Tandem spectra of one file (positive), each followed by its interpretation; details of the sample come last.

MsmsSpectrum(spectrum="F1", selected_ion_mz=501.2309, energy=27.5, productMz=[501.231, 335.095, 286.187, 369.188, 304.199, 119.086, 145.101, 163.039, 95.086, 107.086, 285.185, 93.070, 133.101, 137.059, 188.153, 275.073, 105.070, 85.029, 91.055, 109.101, 121.101, 146.105, 147.044], i=[100, 11, 2, 2, 1, 1, 1, 1, 1, 1, 1, 1, 1, 1, 1, 1, 1, 1, 1, 1, 1, 1, 1], label=["precursor", "C11H20NaO10+ (C11H18O lost)", "", "C17H30NaO7+ (C5H8O4 lost)", "", "C9H11+", "C11H13+", "C9H7O3+", "C7H11+", "C8H11+", "C19H25O2+", "C7H9+", "C10H13+", "", "", "", "C8H9+", "C4H5O2+", "C7H7+", "C8H13+", "C9H13+", "", "C9H7O2+"])
Likely formula C22H38O11 ([M+Na]+, ion C22H38NaO11+).

MsmsSpectrum(spectrum="F2", selected_ion_mz=500.2491, energy=27.5, productMz=[171.117, 156.093, 141.070, 153.018, 143.086, 69.034, 154.021, 128.062, 155.086, 133.050, 97.029, 115.039, 173.133, 87.045, 85.029, 189.128], i=[100, 50, 18, 15, 12, 7, 7, 5, 5, 5, 4, 4, 4, 4, 4, 4], label=["C13H15+", "C12H12+•", "C11H9+", "C7H5O4+", "C11H11+", "C4H5O+", "", "", "C12H11+", "C5H9O4+", "C5H5O2+", "C5H7O3+", "C13H17+", "C4H7O2+", "", ""])
Best ion formula, uncertain: C24H38NO10+.

MsmsSpectrum(spectrum="F3", selected_ion_mz=498.2911, energy=27.5, productMz=[187.169, 153.018, 141.127, 133.050, 115.039, 69.034, 57.071, 169.159, 71.086, 97.029, 85.029, 87.045, 81.071, 57.034, 95.086, 67.055], i=[100, 43, 20, 18, 18, 18, 17, 17, 17, 14, 12, 12, 9, 6, 4, 4], label=["C11H23O2+", "C7H5O4+", "C9H17O+", "C5H9O4+", "C5H7O3+", "C4H5O+", "C4H9+", "C11H21O+", "C5H11+", "C5H5O2+", "C4H5O2+", "C4H7O2+", "C6H9+", "C3H5O+", "C7H11+", "C5H7+"])
Best ion formula, uncertain: C22H44NO11+.

MsmsSpectrum(spectrum="F4", selected_ion_mz=500.2131, energy=27.5, productMz=[137.060, 273.112, 122.037], i=[100, 4, 4], label=["C8H9O2+", "C16H17O4+", ""])
Tentatively COc1cc(C(CO)C(O)c2ccc(OC3OC(CO)C(O)C(O)C3O)c(OC)c2)ccc1O or a related isomer (C23H30O11, [M+NH4]+).
Structure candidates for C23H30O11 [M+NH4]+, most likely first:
Hovetrichoside A, COc1cc(C(CO)C(OC2OC(CO)C(O)C(O)C2O)c2ccc(O)c(OC)c2)ccc1O 0.12
COc1cc(C(CO)C(O)c2ccc(OC3OC(CO)C(O)C(O)C3O)c(OC)c2)ccc1O 0.11
other 0.77

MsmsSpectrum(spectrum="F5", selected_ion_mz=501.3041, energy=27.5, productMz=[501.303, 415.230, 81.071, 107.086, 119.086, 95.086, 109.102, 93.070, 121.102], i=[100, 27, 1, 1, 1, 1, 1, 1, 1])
Tentative formulas, best first: C30H45O4S+ (83% of fragment height).

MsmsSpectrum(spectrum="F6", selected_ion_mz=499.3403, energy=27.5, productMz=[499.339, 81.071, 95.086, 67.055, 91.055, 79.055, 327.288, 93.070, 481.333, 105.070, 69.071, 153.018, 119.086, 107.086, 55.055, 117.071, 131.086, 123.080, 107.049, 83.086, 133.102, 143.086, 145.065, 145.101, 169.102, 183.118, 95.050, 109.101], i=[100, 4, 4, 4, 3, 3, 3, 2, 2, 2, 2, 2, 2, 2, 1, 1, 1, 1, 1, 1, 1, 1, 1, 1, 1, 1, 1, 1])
By mass alone: 169.102 C13H13+, 143.086 C11H11+, 133.102 C10H13+, 131.086 C10H11+, 123.080 C8H11O+, 119.086 C9H11+, 117.071 C9H9+, 109.101 C8H13+, 107.086 C8H11+, 107.049 C7H7O+, 105.070 C8H9+, 95.086 C7H11+, 95.050 C6H7O+, 93.070 C7H9+, 91.055 C7H7+, 81.071 C6H9+. Possible markers: 91.055 (benzyl or tropylium).

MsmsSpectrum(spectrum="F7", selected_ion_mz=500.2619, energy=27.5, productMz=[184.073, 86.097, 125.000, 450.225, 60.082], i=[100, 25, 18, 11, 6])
Tentative formulas, best first: C26H39NNaO7+ (87% of fragment height). By mass alone: 86.097 C5H12N+.

MsmsSpectrum(spectrum="F8", selected_ion_mz=500.2857, energy=27.5, productMz=[285.185, 145.101, 303.195, 187.148, 205.159, 119.086, 173.133, 121.101, 131.086, 133.102, 105.070, 95.086, 188.156, 159.117, 257.190, 107.086, 243.138, 165.091, 171.117, 147.081, 157.101, 93.071, 147.117, 109.102, 139.112, 239.179, 91.055, 197.132], i=[100, 72, 68, 67, 57, 48, 38, 37, 29, 29, 28, 26, 25, 25, 24, 23, 23, 23, 21, 21, 21, 20, 20, 19, 19, 17, 17, 17], label=["", "C11H13+", "C19H27O3+ (C6H15NO6 lost)", "C14H19+", "C14H21O+", "C9H11+", "C13H17+", "C9H13+", "C10H11+", "C10H13+", "C8H9+", "C7H11+", "C14H20+•", "C12H15+", "C18H25O+", "C8H11+", "C16H19O2+", "C10H13O2+", "C13H15+", "C10H11O+", "C12H13+", "C7H9+", "C11H15+", "C8H13+", "C9H15O+", "C18H23+", "C7H7+", "C15H17+"])
Likely formula C25H38O9 ([M+NH4]+, ion C25H42NO9+).
